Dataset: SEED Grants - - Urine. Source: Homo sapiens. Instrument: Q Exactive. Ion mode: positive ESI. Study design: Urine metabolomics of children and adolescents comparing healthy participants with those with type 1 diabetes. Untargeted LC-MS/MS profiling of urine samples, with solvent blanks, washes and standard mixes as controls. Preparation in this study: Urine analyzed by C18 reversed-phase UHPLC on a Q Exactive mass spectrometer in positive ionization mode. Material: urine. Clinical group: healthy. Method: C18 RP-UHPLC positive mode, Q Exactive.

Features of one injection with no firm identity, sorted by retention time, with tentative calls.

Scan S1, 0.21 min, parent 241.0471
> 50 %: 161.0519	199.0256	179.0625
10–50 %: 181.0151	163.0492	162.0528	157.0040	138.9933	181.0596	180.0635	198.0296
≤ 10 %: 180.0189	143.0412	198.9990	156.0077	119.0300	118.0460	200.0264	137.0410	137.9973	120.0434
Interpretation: Tentative composition C12H10NaO4+. This ion alone may not settle the call. Some main peaks are unassigned, so the spectrum may be mixed.

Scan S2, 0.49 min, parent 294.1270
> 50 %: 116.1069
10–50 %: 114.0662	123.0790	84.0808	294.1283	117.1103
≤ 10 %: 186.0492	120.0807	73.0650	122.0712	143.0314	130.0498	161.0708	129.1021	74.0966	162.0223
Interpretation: Fragments with one fitting formula: 120.0807 C8H10N+, 116.1069 C6H14NO+, 114.0662 C4H8N3O+, 84.0808 C5H10N+, 73.0650 C4H9O+. Possible markers: 84.0808 (lysine or pipecolate immonium). Tentative formulas, best first: C14H20N3O2S+ (score 0.42, explains 82%).

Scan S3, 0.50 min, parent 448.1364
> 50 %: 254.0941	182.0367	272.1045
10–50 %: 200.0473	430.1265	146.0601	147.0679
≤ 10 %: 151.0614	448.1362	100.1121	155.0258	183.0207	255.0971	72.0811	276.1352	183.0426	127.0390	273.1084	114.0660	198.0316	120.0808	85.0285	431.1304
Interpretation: Precursor loses H2O to 430.1265, C6H8O6 to 272.1045. Fragments with one fitting formula: 151.0614 C6H7N4O+, 100.1121 C6H14N+, 72.0811 C4H10N+.

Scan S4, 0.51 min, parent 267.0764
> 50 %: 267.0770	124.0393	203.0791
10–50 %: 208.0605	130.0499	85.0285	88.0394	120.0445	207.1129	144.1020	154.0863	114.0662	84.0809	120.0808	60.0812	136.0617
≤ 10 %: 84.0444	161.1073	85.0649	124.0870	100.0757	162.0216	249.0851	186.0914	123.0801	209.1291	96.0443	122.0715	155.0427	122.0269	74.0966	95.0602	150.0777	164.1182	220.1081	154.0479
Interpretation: Fragments with one fitting formula: 136.0617 C5H6N5+, 130.0499 C5H8NO3+, 114.0662 C4H8N3O+, 100.0757 C5H10NO+, 96.0443 C5H6NO+, 95.0602 C5H7N2+, 88.0394 C3H6NO2+, 85.0649 C5H9O+, 85.0285 C4H5O2+, 84.0809 C5H10N+, 84.0444 C4H6NO+, 74.0966 C4H12N+, 60.0812 C3H10N+. Possible markers: 85.0285 (the acylcarnitine marker), 84.0809 (lysine or pipecolate immonium).

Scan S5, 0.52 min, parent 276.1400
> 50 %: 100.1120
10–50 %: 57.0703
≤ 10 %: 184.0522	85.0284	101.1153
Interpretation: Fragments with one fitting formula: 100.1120 C6H14N+, 57.0703 C4H9+. Tentative formulas, best first: C16H22NOS+ (score 0.12, explains 70%).

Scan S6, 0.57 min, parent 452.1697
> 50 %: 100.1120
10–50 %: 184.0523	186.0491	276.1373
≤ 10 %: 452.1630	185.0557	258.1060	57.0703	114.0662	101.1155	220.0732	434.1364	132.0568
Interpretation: Precursor loses C6H8O6 to 276.1373. Fragments with one fitting formula: 100.1120 C6H14N+. Tentative formulas, best first: C17H30N3O9S+ (score 0.11, explains 91%).

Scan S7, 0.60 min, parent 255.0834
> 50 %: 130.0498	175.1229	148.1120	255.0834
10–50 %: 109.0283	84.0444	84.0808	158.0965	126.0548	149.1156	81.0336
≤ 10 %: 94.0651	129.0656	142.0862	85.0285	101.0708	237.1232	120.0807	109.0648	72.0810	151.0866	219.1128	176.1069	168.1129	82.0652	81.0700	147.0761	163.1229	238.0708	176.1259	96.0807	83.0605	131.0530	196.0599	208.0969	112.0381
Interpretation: Fragments with one fitting formula: 151.0866 C8H11N2O+, 130.0498 C5H8NO3+, 129.0656 C5H9N2O2+, 126.0548 C6H8NO2+, 120.0807 C8H10N+, 109.0648 C7H9O+, 101.0708 C4H9N2O+, 94.0651 C6H8N+, 85.0285 C4H5O2+, 84.0808 C5H10N+, 84.0444 C4H6NO+, 82.0652 C5H8N+, 81.0336 C5H5O+. Possible markers: 84.0808 (lysine or pipecolate immonium), 84.0444 (glutamate or glutamine fragment).

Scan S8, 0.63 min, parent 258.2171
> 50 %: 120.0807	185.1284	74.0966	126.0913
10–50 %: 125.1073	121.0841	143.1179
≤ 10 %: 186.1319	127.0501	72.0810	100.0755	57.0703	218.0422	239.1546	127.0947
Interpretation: Fragments with one fitting formula: 143.1179 C7H15N2O+, 126.0913 C7H12NO+, 125.1073 C7H13N2+, 74.0966 C4H12N+. Tentative formulas, best first: C13H28N3O2+ (score 0.39, explains 83%).

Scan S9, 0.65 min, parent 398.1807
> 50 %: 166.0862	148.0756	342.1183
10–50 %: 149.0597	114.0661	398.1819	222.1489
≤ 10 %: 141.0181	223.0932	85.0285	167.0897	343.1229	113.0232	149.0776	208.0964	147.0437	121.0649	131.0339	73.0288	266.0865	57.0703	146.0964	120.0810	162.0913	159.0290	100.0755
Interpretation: Ion C19H28NO8+, likely [M+H]+ of C19H27NO8; structure open.
Peak formulas, by exact mass: 398.1819: C19H28NO8+ (precursor) | 342.1183: C15H20NO8+ | 222.1489: C13H20NO2+ | 208.0964: C11H14NO3+ | 166.0862: C9H12NO2+ | 149.0597: C9H9O2+ | 148.0756: C9H10NO+ | 147.0437: C9H7O2+ | 141.0181: C6H5O4+ | 113.0232: C5H5O3+ | 85.0285: C4H5O2+

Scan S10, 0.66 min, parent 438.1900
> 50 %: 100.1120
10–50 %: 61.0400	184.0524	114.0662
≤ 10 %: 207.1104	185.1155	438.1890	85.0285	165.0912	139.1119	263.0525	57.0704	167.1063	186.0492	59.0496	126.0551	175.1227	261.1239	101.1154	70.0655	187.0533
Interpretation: Fragments with one fitting formula: 114.0662 C4H8N3O+, 100.1120 C6H14N+.

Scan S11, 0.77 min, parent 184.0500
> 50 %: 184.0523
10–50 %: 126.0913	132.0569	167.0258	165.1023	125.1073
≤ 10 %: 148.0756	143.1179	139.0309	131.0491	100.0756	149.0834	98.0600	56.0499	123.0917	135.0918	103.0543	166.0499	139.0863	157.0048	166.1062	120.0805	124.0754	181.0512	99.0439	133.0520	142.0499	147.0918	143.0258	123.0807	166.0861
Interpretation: Unassigned.

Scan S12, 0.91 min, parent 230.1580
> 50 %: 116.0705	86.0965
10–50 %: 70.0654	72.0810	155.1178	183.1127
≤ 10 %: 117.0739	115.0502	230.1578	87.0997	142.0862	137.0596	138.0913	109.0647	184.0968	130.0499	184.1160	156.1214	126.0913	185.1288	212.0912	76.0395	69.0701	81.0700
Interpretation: Ion C11H21N2O3+, likely [M+H]+ of C11H20N2O3; structure open. Likely class: Carboxylic acids and derivatives. What was isolated is the M+1 isotope of that ion.

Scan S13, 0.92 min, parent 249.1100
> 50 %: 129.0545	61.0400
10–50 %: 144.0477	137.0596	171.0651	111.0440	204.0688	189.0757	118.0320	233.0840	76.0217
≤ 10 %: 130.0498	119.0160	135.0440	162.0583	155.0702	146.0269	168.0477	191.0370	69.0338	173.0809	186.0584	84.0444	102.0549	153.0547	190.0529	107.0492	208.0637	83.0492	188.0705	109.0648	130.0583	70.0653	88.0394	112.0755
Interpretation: Tentative composition C12H18NaO4+. This ion alone may not settle the call. Some main peaks are unassigned, so the spectrum may be mixed.

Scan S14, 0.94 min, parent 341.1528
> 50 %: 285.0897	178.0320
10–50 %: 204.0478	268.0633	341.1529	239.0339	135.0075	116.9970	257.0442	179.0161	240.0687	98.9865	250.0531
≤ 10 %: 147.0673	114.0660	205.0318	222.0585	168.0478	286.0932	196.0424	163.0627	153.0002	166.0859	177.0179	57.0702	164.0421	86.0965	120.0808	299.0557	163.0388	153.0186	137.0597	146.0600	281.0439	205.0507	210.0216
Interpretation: Precursor loses C4H8 to 285.0897. Fragments with one fitting formula: 114.0660 C4H8N3O+.

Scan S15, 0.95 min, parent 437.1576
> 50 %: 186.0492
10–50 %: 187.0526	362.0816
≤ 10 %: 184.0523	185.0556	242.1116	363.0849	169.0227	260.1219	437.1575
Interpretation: Tentative formulas, best first: C17H29N2O9S+ (score 0.10, explains 78%).

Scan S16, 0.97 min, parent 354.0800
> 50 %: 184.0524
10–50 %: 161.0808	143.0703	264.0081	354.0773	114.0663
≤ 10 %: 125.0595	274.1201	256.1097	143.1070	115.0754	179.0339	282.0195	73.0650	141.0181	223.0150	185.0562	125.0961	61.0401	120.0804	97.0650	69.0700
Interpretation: Fragments with one fitting formula: 143.1070 C8H15O2+, 143.0703 C7H11O3+, 115.0754 C6H11O2+.
